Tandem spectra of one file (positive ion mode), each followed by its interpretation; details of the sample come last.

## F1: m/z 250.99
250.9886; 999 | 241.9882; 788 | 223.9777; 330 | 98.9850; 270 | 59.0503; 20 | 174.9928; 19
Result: Likely inorganic or metal-containing ion. Observed at 2497 s.

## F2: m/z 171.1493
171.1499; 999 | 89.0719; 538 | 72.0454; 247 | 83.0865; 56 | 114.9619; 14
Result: Small ions: 89.0719 C3H9N2O+, 83.0865 C6H11+. Observed at 2476 s.

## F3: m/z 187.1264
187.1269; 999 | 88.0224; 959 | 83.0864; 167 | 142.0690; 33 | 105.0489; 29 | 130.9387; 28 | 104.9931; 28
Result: Small ions: 83.0864 C6H11+. Observed at 2500 s.

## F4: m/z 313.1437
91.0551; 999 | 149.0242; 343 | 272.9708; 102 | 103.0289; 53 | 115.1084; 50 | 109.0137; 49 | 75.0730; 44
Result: Small ions: 91.0551 C7H7+. Often a marker: 91.0551 (benzyl or tropylium); isomers are possible. Observed at 2488 s.

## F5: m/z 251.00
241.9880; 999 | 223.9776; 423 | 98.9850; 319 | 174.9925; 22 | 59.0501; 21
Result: Likely inorganic or metal-containing ion. Observed at 2514 s.

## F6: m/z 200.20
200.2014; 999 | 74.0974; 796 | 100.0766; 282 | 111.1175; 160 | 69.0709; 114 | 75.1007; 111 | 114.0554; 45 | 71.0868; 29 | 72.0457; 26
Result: Small ions: 111.1175 C8H15+, 100.0766 C5H10NO+, 74.0974 C4H12N+. Observed at 2501 s.

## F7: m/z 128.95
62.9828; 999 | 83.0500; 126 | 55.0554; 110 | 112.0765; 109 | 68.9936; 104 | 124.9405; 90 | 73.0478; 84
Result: Unassigned. Observed at 2501 s.

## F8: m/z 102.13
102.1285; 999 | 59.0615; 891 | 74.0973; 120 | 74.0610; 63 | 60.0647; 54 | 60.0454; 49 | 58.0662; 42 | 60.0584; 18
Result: Small ions: 74.0973 C4H12N+. Observed at 2494 s.

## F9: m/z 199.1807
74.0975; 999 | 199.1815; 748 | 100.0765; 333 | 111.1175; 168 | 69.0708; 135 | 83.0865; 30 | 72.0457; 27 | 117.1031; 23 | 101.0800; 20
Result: Small ions: 111.1175 C8H15+, 100.0765 C5H10NO+. Observed at 2475 s.

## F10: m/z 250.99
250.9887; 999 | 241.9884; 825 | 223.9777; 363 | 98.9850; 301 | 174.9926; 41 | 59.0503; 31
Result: Likely inorganic or metal-containing ion. Observed at 2476 s.

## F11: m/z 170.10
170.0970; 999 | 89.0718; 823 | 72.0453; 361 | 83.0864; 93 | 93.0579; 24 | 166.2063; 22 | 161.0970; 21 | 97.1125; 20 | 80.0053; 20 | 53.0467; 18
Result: Small ions: 83.0864 C6H11+. Observed at 2499 s.

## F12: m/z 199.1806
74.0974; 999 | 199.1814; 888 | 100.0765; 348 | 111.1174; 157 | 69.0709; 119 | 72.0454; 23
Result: Small ions: 111.1174 C8H15+, 100.0765 C5H10NO+. Observed at 2507 s.

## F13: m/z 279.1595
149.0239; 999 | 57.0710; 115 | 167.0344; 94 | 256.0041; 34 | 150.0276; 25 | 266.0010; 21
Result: Unassigned. Observed at 2485 s.

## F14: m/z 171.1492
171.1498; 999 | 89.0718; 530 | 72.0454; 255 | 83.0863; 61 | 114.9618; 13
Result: Small ions: 89.0718 C3H9N2O+, 83.0863 C6H11+. Observed at 2498 s.

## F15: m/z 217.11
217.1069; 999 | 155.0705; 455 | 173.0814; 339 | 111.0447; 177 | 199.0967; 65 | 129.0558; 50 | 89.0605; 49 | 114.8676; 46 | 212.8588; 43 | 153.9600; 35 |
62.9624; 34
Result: Small ions: 129.0558 C6H9O3+. Observed at 2492 s.

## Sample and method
Organism or sample type: Pseudomonas_sp
Instrument: Q Exactive
Preparation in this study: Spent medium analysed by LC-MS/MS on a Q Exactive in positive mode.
Strain: URHB0015
Method: Q Exactive, positive mode, LC-MS/MS
Material: spent medium
Treatment: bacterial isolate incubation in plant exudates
Study: Avena isolates exudates uptake
